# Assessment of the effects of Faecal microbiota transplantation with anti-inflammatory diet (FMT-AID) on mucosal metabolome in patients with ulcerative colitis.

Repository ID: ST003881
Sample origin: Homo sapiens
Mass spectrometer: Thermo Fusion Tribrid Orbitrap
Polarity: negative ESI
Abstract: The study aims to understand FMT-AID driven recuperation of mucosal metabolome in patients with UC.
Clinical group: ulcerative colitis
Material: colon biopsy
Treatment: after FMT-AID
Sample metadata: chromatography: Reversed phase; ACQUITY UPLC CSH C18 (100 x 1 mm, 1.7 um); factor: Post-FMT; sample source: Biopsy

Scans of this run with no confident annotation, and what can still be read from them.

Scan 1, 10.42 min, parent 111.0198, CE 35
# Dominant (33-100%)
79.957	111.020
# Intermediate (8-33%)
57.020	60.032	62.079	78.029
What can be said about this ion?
Reads as inorganic or metal-containing ion. This scan alone may not settle the call.

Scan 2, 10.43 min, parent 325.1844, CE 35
# Dominant (33-100%)
183.012 [C8H7O3S- (C10H22 lost)]	325.184 [precursor]
# Minor (0-8%)
119.050	170.004	184.020 [C8H8O3S-•]	197.028 [C9H9O3S- (C9H20 lost)]	198.035	239.074
Best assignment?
Tentatively 4-dodecan-6-ylbenzenesulfonic acid, CCCCCCC(CCCCC)c1ccc(S(=O)(=O)O)cc1 or a related isomer (C18H30O3S, [M-H]-). Likely class: Benzene and substituted derivatives.
Chance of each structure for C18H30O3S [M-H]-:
  4-dodecan-3-ylbenzenesulfonic acid, CCCCCCCCCC(CC)c1ccc(S(=O)(=O)O)cc1, p=0.30
  4-dodecan-2-ylbenzenesulfonic acid, CCCCCCCCCCC(C)c1ccc(S(=O)(=O)O)cc1, p=0.09
  4-dodecan-6-ylbenzenesulfonic acid, CCCCCCC(CCCCC)c1ccc(S(=O)(=O)O)cc1, p=0.03
  4-(4,6,8-trimethylnonan-3-yl)benzenesulfonic acid, CCC(c1ccc(S(=O)(=O)O)cc1)C(C)CC(C)CC(C)C, p=0.03
  not listed, p=0.55

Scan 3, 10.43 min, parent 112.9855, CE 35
# Dominant (33-100%)
68.995 [CF3- (CO2 lost)]
# Minor (0-8%)
69.034	84.990 [CF3O- (CO lost)]	112.985 [precursor]
Annotation?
[M-H]- of C2HF3O2, probably Trifluoroacetic acid, O=C(O)C(F)(F)F. Likely class: Carboxylic acids and derivatives.
Chance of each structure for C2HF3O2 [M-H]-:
  Trifluoroacetic acid, O=C(O)C(F)(F)F, p=0.81
  not listed, p=0.19

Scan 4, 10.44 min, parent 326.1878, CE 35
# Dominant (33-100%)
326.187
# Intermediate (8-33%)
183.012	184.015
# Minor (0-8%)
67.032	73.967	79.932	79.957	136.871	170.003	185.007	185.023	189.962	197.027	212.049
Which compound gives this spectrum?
Tentatively 4-dodecan-6-ylbenzenesulfonic acid, CCCCCCC(CCCCC)c1ccc(S(=O)(=O)O)cc1 or a related isomer (C18H30O3S, [M-H]-). Likely class: Benzene and substituted derivatives. What was isolated is the M+1 isotope of that ion.

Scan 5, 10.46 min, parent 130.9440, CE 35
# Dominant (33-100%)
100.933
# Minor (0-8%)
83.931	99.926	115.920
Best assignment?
Reads as inorganic or metal-containing ion.

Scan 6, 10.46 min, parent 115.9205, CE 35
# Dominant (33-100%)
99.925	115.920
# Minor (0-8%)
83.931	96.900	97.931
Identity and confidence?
Reads as inorganic or metal-containing ion. This scan alone may not settle the call.

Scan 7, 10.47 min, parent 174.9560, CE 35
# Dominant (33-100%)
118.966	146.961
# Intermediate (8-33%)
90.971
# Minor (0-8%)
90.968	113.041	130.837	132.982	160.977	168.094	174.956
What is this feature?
Probably not a sample metabolite as such: calcium adduct ion, CaC3H3O6-.

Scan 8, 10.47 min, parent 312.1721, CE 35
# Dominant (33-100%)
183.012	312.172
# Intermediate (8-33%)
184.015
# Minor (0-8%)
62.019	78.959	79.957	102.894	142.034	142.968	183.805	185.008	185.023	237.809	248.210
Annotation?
Likely formula C17H28O3S ([M-H]-, ion C17H27O3S-). Likely class: Benzene and substituted derivatives. What was isolated is the M+1 isotope of that ion.

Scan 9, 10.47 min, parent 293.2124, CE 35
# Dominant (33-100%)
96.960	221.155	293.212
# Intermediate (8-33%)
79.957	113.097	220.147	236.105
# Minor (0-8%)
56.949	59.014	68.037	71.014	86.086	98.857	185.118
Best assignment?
Ion formula C18H29O3-; adduct and structure open. This scan alone may not settle the call.

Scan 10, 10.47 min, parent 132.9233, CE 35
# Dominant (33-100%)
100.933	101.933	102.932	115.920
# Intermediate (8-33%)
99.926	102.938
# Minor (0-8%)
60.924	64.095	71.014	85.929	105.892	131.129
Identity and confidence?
Reads as inorganic or metal-containing ion.

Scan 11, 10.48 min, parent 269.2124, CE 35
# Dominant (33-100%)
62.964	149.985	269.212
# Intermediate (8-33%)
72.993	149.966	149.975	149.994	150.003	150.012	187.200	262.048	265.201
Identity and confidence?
Tentative composition C16H29O3-. This scan alone may not settle the call. Much of the strong signal is not assigned to this ion.

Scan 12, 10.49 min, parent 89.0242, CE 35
# Dominant (33-100%)
89.024 [precursor]
# Minor (0-8%)
59.014 [C2H3O2- (CH2O lost)]	63.939	70.955	71.014 [C3H3O2- (H2O lost)]
What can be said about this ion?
Likely formula C3H6O3 ([M-H]-, ion C3H5O3-).
Chance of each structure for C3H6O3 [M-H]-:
  Glyceraldehyde, O=CC(O)CO, p=0.36
  not listed, p=0.64

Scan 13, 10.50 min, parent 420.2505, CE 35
# Dominant (33-100%)
374.245 [C21H32N3O3- (CH2O2 lost)]
# Minor (0-8%)
51.057	80.965	90.934	99.925	152.996	283.264	284.267	340.201	374.216	375.248	415.398
What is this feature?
Tentative composition C22H34N3O5-.

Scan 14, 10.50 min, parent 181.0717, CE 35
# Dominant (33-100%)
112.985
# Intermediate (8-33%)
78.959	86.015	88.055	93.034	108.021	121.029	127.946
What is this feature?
Tentative composition C6H13O6-. Much of the strong signal is not assigned to this ion.

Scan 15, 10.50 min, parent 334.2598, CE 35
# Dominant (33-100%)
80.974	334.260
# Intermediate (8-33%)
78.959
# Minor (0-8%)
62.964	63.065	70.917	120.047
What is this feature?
Likely formula C18H39O3P ([M-H]-, ion C18H38O3P-). What was isolated is the M+1 isotope of that ion.

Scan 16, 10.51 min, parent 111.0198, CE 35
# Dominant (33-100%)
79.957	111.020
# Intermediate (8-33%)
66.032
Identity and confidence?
Reads as inorganic or metal-containing ion. This scan alone may not settle the call.

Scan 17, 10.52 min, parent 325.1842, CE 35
# Dominant (33-100%)
183.012 [C8H7O3S- (C10H22 lost)]	325.184 [precursor]
# Minor (0-8%)
79.957	119.050	170.004	184.020 [C8H8O3S-•]	197.028 [C9H9O3S- (C9H20 lost)]	198.035	225.059	239.075
What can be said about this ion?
Tentatively 4-dodecan-6-ylbenzenesulfonic acid, CCCCCCC(CCCCC)c1ccc(S(=O)(=O)O)cc1 or a related isomer (C18H30O3S, [M-H]-). Likely class: Benzene and substituted derivatives.
Chance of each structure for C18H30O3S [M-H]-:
  4-dodecan-3-ylbenzenesulfonic acid, CCCCCCCCCC(CC)c1ccc(S(=O)(=O)O)cc1, p=0.30
  4-dodecan-2-ylbenzenesulfonic acid, CCCCCCCCCCC(C)c1ccc(S(=O)(=O)O)cc1, p=0.09
  4-dodecan-6-ylbenzenesulfonic acid, CCCCCCC(CCCCC)c1ccc(S(=O)(=O)O)cc1, p=0.03
  4-(4,6,8-trimethylnonan-3-yl)benzenesulfonic acid, CCC(c1ccc(S(=O)(=O)O)cc1)C(C)CC(C)CC(C)C, p=0.03
  not listed, p=0.55

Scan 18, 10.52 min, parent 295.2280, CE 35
# Dominant (33-100%)
295.228 [precursor]
# Intermediate (8-33%)
195.139 [C12H19O2- (C6H12O lost)]	277.217 [C18H29O2- (H2O lost)]
# Minor (0-8%)
58.055	59.004	59.014 [C2H3O2-]	96.960	98.956	110.077	171.103 [C9H15O3- (C9H16 lost)]	212.928
Which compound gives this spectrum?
A weak lead: FA 18:2;O, C18H32O3, [M-H]-.

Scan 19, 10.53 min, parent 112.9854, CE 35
# Dominant (33-100%)
68.995 [CF3- (CO2 lost)]
# Minor (0-8%)
56.928	84.990 [CF3O- (CO lost)]	88.960	112.985 [precursor]
What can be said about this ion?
Tentative composition C2F3O2-.
Chance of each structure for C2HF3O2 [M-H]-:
  Trifluoroacetic acid, O=C(O)C(F)(F)F, p=0.49
  not listed, p=0.51

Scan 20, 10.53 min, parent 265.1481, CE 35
# Dominant (33-100%)
96.960 [HO4S- (C12H24 lost)]	265.148 [precursor]
# Minor (0-8%)
79.957
What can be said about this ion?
Likely Dodecyl sulfate, CCCCCCCCCCCCOS(=O)(=O)O or a close isomer (C12H26O4S, [M-H]-). Likely class: Organic sulfuric acids and derivatives.
Chance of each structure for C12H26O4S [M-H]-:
  Dodecyl sulfate, CCCCCCCCCCCCOS(=O)(=O)O, p=0.80
  not listed, p=0.20

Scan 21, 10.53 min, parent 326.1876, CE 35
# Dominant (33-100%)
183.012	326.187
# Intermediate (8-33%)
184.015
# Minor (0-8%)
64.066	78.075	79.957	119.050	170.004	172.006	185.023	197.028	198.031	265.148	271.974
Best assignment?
Tentatively 4-dodecan-6-ylbenzenesulfonic acid, CCCCCCC(CCCCC)c1ccc(S(=O)(=O)O)cc1 or a related isomer (C18H30O3S, [M-H]-). Likely class: Benzene and substituted derivatives. What was isolated is the M+1 isotope of that ion.

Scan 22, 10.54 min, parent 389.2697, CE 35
# Dominant (33-100%)
227.202 [C14H27O2- (C10H10O2 lost)]	253.217 [C16H29O2- (C8H8O2 lost)]	389.270 [precursor]
# Intermediate (8-33%)
77.012	101.901	152.995	154.984	294.220 [C18H30O3-•]	368.272	369.298
Annotation?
Tentative composition C24H37O4-.

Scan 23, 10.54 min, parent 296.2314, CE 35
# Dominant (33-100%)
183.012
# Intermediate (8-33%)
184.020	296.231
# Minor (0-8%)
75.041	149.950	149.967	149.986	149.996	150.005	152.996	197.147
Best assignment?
Tentative composition C18H31O3-. What was isolated is the M+1 isotope of that ion.

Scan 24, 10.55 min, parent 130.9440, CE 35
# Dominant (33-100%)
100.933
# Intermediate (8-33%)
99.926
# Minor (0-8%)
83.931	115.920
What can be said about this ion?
Reads as inorganic or metal-containing ion.

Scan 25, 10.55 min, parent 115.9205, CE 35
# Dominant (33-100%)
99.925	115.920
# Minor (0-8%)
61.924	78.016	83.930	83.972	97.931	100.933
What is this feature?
Reads as inorganic or metal-containing ion.

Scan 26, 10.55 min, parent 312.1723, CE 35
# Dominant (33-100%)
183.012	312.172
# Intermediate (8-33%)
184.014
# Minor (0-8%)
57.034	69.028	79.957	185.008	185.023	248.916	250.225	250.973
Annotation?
Likely formula C17H28O3S ([M-H]-, ion C17H27O3S-). Likely class: Benzene and substituted derivatives. What was isolated is the M+1 isotope of that ion.

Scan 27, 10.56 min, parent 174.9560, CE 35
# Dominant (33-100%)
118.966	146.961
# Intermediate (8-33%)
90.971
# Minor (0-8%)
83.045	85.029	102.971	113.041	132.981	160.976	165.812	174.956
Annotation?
Probably not a sample metabolite as such: calcium adduct ion, CaC3H3O6-.

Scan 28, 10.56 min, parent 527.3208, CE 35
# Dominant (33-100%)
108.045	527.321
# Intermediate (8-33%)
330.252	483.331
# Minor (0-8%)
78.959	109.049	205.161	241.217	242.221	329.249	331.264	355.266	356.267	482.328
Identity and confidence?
Ion formula C31H44NO6-; adduct and structure open. What was isolated is the M+1 isotope of that ion.

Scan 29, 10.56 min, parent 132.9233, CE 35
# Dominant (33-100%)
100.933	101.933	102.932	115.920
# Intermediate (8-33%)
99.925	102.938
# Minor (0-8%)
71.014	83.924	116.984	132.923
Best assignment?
Reads as inorganic or metal-containing ion.
